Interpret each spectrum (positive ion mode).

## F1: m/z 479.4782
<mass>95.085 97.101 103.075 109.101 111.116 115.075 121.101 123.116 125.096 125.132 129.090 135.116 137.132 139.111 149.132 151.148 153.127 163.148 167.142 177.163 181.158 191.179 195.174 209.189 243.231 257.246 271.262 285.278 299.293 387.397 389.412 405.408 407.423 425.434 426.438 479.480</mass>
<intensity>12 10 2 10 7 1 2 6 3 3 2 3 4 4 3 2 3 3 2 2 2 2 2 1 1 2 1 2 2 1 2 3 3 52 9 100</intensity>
<ion>"C7H11+" "C7H13+" "C5H11O2+" "C8H13+" "C8H15+" "" "C9H13+" "C9H15+" "C8H13O+" "C9H17+" "" "C10H15+" "C10H17+" "C9H15O+" "C11H17+" "" "C10H17O+" "C12H19+" "C11H19O+" "" "C12H21O+" "" "" "" "" "" "" "" "" "" "" "C28H53O+ (loss of C4H10O)" "C28H55O+ (loss of C4H8O)" "C28H57O2+ (loss of C4H6)" "" "C32H63O2+ precursor"</ion>
Call: Ion formula probably C32H63O2+. RT 63.9 min.

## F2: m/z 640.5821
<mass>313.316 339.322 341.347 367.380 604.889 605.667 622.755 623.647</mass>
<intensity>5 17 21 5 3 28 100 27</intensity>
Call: Ion formula probably C39H78NO5+. This scan alone may not settle the call. Much of the strong signal is not assigned to this ion. RT 63.5 min.

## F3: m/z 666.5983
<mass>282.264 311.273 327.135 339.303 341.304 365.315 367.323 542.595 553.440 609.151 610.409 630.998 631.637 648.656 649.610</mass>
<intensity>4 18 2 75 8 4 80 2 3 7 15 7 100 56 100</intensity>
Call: Ion formula probably C41H80NO5+. Much of the strong signal is not assigned to this ion. RT 63.8 min.

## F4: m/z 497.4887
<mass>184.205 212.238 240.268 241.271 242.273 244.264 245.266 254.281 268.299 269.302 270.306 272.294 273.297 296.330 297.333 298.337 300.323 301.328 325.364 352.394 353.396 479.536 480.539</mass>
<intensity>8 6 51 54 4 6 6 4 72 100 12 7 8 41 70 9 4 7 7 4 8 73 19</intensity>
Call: Ion formula probably C32H65O3+. This scan alone may not settle the call. RT 63.9 min.

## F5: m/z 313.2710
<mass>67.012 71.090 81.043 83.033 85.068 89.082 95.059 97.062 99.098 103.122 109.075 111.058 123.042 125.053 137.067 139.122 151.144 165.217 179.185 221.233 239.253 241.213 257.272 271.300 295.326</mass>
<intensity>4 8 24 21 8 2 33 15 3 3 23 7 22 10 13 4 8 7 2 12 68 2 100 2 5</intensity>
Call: Ion formula probably C19H37O3+. This scan alone may not settle the call. Much of the strong signal is not assigned to this ion. RT 63.5 min.

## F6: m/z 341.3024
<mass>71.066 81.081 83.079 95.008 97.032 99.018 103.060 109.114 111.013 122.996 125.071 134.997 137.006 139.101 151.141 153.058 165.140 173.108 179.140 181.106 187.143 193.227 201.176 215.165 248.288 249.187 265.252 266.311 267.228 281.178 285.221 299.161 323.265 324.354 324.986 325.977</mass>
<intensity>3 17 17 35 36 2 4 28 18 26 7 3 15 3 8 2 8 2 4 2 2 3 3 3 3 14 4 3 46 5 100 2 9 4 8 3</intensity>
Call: Ion formula C21H41O3+; adduct and structure open. This scan alone may not settle the call. Much of the strong signal is not assigned to this ion. RT 63.7 min.

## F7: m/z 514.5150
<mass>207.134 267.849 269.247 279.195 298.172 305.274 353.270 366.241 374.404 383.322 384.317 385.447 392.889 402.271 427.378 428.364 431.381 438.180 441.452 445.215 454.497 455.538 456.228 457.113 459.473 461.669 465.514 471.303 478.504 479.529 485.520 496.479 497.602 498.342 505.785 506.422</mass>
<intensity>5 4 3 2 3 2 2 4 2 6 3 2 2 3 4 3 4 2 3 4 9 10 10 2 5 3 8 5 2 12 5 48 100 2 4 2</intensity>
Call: Ion formula probably C32H68NO3+. This scan alone may not settle the call. Much of the strong signal is not assigned to this ion. RT 63.9 min.

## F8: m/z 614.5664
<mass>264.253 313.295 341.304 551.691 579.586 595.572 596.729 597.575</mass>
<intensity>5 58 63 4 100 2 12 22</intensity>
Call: Ion formula C37H76NO5+; adduct and structure open. RT 63.3 min.

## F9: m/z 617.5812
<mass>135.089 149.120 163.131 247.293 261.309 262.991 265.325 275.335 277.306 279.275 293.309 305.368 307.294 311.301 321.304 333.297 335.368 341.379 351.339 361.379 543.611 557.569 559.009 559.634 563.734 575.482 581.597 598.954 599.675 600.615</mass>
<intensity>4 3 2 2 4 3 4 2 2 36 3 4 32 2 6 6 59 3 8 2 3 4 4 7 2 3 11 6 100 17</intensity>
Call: Ion formula probably C41H77O3+. This scan alone may not settle the call. RT 63.2 min.

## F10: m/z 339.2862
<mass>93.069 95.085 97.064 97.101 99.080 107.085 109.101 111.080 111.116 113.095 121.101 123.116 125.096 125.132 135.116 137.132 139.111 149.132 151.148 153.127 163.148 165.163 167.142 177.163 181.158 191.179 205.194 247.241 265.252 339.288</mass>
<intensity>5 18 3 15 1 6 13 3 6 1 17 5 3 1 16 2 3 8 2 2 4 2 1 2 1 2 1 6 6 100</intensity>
<ion>"C7H9+" "C7H11+" "C6H9O+" "C7H13+" "C6H11O+" "C8H11+" "C8H13+" "C7H11O+" "C8H15+" "" "C9H13+" "C9H15+" "C8H13O+" "C9H17+" "C10H15+" "C10H17+" "C9H15O+" "C11H17+" "C11H19+" "C10H17O+" "C12H19+" "C12H21+" "C11H19O+" "C13H21+" "" "C14H23+" "C15H25+" "C18H31+ (loss of C3H8O3)" "C18H33O+ (loss of C3H6O2)" "C21H39O3+ precursor"</ion>
Call: Likely formula C21H40O4 ([M+H-H2O]+, ion C21H39O3+). RT 63.7 min.

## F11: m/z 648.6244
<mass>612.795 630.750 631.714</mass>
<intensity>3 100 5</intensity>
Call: Ion formula probably C42H82NO3+. Another ion of the same compound would help confirm this. Much of the strong signal is not assigned to this ion. RT 63.9 min.

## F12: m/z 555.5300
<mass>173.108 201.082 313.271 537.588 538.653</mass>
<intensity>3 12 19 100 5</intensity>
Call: Ion formula probably C35H71O4+. This scan alone may not settle the call. Much of the strong signal is not assigned to this ion. RT 63.4 min.

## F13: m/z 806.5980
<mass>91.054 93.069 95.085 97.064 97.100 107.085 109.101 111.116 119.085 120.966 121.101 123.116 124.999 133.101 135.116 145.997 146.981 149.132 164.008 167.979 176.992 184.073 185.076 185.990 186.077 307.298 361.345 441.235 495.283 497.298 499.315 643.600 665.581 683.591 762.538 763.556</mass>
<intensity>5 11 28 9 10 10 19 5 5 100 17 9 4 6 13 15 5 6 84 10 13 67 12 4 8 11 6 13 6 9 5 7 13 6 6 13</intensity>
<ion>"C7H7+" "C7H9+" "C7H11+" "C6H9O+" "C7H13+" "C8H11+" "C8H13+" "C8H15+" "C9H11+" "" "C9H13+" "C9H15+" "" "C10H13+" "C10H15+" "C2H6NNaO3P+" "C2H5NaO4P+" "C11H17+" "C2H8NNaO4P+" "" "C3H7NaO5P+" "" "" "" "" "C21H39O+" "C25H45O+" "C21H39NaO6P+" "C25H45NaO6P+" "C25H47NaO6P+" "" "" "C43H78NaO3+" "C43H80NaO4+" "C42H78NNaO7P+ (loss of C3H8)" "C43H81NaO7P+ (loss of C2H5N)"</ion>
Call: Ion formula probably C45H86NNaO7P+. RT 63.3 min.

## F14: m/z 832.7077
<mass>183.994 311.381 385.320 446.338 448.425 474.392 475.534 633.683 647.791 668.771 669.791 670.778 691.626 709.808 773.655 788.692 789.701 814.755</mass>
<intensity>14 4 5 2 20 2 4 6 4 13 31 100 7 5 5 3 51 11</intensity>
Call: Ion formula probably C48H96NO9+. The selected precursor is its M+2 isotope peak. RT 63.6 min.

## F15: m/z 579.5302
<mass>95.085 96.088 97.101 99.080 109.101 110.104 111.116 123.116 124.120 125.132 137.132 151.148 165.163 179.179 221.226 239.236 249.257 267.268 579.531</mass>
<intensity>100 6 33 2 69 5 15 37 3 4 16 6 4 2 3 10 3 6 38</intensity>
<ion>"C7H11+" "" "C7H13+" "" "C8H13+" "" "C8H15+" "C9H15+" "" "" "C10H17+" "C11H19+" "" "" "" "C16H31O+" "" "C18H35O+" "C37H71O4+ precursor"</ion>
Call: Ion formula probably C37H71O4+. RT 63.4 min.

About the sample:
Organism: Homo sapiens
Mass spectrometer: LTQ Orbitrap Velos
Sample metadata: method: lipidomics, positive mode; material: Calu-3 2B4 cells; treatment: icMERS-CoV infection; time: 3 hours
Dataset: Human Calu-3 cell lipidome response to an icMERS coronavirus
